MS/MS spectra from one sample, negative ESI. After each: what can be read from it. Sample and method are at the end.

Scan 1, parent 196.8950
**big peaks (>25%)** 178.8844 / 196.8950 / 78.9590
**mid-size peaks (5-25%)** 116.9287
Likely inorganic or metal-containing ion. RT 10.2 min. Energy setting: 40.

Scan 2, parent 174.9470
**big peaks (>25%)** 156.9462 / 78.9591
Likely inorganic or metal-containing ion. The spectrum may be mixed. RT 10.2 min. Energy setting: 40.

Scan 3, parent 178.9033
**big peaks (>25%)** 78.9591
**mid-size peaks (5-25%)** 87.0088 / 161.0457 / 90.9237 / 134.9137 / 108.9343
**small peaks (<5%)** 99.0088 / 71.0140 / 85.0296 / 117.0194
Likely inorganic or metal-containing ion. This scan alone may not settle the call. The spectrum may be mixed. RT 10.2 min. Energy setting: 40.

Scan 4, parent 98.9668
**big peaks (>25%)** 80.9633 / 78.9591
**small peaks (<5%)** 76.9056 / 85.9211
Likely inorganic or metal-containing ion. The spectrum may be mixed. RT 10.2 min. Energy setting: 40.

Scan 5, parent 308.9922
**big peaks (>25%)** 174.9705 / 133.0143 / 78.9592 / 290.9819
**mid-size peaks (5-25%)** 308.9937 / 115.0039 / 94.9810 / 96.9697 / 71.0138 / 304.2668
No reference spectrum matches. No confident formula. Losses from the precursor: H2O to 290.9819. RT 10.2 min. Energy setting: 40.

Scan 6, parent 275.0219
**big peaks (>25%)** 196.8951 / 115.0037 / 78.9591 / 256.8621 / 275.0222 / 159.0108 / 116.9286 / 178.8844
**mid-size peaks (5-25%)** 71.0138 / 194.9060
Likely inorganic or metal-containing ion. The spectrum may be mixed. RT 10.2 min. Energy setting: 40.

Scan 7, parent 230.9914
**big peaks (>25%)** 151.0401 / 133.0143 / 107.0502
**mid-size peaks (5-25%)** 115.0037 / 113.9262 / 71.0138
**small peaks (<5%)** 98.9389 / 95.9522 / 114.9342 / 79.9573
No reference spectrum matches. No confident formula. Losses from the precursor: H3PO4 to 133.0143. The spectrum may be mixed. RT 10.2 min. Energy setting: 40.

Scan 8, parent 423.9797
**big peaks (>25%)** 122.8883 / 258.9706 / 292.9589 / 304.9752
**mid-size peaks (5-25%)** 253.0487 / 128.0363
Likely inorganic or metal-containing ion. RT 10.3 min. Energy setting: 40.

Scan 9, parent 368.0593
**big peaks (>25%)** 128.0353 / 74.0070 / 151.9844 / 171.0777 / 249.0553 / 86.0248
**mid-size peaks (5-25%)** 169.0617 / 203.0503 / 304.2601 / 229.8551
[M-H]- of C11H19N3O7S2; best candidate, uncertain: NC(CCC(=O)NC(CSSCC(N)C(=O)O)C(=O)O)C(=O)O. RT 10.3 min. Energy setting: 40.
Possible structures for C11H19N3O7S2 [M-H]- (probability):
NC(CCC(=O)NC(CSSCC(N)C(=O)O)C(=O)O)C(=O)O, p=0.61
gamma-glutamylcystine, NC(CCC(=O)C(SSCC(N)C(=O)O)C(N)C(=O)O)C(=O)O, p=0.05
none of these, p=0.34
Annotated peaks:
74.0070 = C2H4NS-
86.0248 = C3H4NO2-
128.0353 = C5H6NO3-
169.0617 = C7H9N2O3-
171.0777 = C7H11N2O3-
203.0503 = C7H11N2O3S-
249.0553 = C8H13N2O5S-

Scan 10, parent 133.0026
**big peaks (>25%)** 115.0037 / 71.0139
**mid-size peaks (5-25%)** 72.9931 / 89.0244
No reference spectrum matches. No confident formula. The spectrum may be mixed. RT 10.2 min. Energy setting: 40.

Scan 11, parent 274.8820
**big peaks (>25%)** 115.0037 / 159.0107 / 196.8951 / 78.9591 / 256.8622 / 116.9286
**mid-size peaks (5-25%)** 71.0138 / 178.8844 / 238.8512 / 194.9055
Likely inorganic or metal-containing ion. The spectrum may be mixed. RT 10.2 min. Energy setting: 40.

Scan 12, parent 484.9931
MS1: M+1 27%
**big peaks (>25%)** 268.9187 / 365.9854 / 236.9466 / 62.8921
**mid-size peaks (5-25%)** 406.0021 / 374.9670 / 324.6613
Likely inorganic or metal-containing ion. RT 10.3 min. Energy setting: 40.

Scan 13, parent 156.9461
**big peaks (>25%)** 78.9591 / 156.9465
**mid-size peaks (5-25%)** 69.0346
Likely inorganic or metal-containing ion. The spectrum may be mixed. RT 10.2 min. Energy setting: 40.

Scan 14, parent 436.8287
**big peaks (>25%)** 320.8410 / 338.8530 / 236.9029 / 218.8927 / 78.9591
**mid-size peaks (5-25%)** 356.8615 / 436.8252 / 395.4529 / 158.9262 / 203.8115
Likely inorganic or metal-containing ion. RT 10.2 min. Energy setting: 40.

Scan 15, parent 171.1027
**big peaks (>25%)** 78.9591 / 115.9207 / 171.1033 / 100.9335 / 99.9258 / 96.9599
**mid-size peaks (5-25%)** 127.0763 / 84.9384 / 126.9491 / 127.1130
Tentative composition C9H15O3-. The spectrum may be mixed. RT 10.2 min. Energy setting: 40.

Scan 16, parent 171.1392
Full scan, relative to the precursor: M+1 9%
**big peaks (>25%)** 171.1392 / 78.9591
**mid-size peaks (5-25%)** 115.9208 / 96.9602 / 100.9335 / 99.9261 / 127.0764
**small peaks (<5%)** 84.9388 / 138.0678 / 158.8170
Likely formula C10H20O2 ([M-H]-, ion C10H19O2-). RT 10.2 min. Energy setting: 40.

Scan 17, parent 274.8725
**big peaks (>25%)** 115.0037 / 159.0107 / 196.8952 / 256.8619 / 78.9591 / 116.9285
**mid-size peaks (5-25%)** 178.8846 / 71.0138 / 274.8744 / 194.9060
Likely inorganic or metal-containing ion. The spectrum may be mixed. RT 10.2 min. Energy setting: 40.

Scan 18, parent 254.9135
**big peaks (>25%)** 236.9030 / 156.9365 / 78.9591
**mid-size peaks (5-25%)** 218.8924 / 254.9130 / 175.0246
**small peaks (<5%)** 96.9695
Likely inorganic or metal-containing ion. The spectrum may be mixed. RT 10.2 min. Energy setting: 40.

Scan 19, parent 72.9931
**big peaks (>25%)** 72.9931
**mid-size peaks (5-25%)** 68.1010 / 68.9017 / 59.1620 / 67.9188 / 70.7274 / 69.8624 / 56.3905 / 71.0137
Composition C2HO3-; not identified further. The spectrum may be mixed. RT 10.2 min. Energy setting: 40.

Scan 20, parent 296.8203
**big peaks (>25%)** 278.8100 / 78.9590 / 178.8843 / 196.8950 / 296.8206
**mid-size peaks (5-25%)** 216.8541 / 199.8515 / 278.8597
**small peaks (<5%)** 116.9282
Likely inorganic or metal-containing ion. RT 10.2 min. Energy setting: 40.

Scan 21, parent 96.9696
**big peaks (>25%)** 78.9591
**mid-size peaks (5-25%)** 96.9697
Composition H2O4P-; not identified further. Possibly formed in the source. RT 10.3 min. Energy setting: 40.
Annotated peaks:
78.9591 = O3P-
96.9697 = H2O4P- (precursor)

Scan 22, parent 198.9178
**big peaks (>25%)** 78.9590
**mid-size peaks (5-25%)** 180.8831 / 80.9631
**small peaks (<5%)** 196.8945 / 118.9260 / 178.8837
Likely inorganic or metal-containing ion. The spectrum may be mixed. RT 10.2 min. Energy setting: 40.

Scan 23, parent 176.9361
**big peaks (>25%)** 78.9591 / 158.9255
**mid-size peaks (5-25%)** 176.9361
Likely inorganic or metal-containing ion. This scan alone may not settle the call. RT 10.3 min. Energy setting: 40.

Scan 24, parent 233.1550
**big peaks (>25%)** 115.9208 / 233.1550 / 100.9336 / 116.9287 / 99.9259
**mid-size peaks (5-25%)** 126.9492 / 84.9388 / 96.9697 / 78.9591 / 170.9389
Tentative composition C15H21O2-. Some main peaks are unassigned, so the spectrum may be mixed. The spectrum may be mixed. RT 10.2 min. Energy setting: 40.

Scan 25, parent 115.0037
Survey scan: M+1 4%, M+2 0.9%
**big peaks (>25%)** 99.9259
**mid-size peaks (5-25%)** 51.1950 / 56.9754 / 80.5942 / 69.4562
Composition C4H3O4-; not identified further. This scan alone may not settle the call. Some main peaks are unassigned, so the spectrum may be mixed. RT 10.2 min. Energy setting: 40.

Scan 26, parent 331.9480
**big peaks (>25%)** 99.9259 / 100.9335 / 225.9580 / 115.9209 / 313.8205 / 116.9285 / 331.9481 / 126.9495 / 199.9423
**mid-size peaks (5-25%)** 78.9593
Likely inorganic or metal-containing ion. RT 10.2 min. Energy setting: 40.

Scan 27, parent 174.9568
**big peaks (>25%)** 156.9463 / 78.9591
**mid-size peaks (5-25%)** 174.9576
Likely Medronic acid, O=P(O)(O)CP(=O)(O)O (CH6O6P2, [M-H]-). RT 10.1 min. Energy setting: 40.
Possible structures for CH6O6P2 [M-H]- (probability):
Medronic acid, O=P(O)(O)CP(=O)(O)O, p=0.81
none of these, p=0.19
Annotated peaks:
78.9591 = O3P- metaphosphate
156.9463 = CH3O5P2-
174.9576 = CH5O6P2- (precursor)

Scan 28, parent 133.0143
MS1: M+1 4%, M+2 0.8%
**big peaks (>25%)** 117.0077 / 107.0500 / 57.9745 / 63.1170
Composition C4H5O5-; not identified further. Some main peaks are unassigned, so the spectrum may be mixed. RT 10.1 min. Energy setting: 40.

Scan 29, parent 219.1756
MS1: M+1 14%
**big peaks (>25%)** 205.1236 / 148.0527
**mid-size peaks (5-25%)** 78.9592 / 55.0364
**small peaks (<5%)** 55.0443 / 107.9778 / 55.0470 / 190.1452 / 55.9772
Tentative composition C15H23O-. Some main peaks are unassigned, so the spectrum may be mixed. RT 10.3 min. Energy setting: 40.

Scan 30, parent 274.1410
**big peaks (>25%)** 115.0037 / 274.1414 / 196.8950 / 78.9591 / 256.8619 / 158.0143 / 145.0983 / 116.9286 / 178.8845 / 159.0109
Tentative composition C11H20N3O5-. The spectrum may be mixed. RT 10.3 min. Energy setting: 40.

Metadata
MS platform: Thermo Q Exactive HF-X Orbitrap
Study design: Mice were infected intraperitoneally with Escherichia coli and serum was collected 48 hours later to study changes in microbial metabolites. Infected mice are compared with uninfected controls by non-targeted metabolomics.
Sample: method: negative ion data-dependent MS/MS; run type: pooled QC; chromatography: HILIC; SeQuant ZIC- pHILIC (150 x 2.1mm,5um); material: Blood (serum)
Data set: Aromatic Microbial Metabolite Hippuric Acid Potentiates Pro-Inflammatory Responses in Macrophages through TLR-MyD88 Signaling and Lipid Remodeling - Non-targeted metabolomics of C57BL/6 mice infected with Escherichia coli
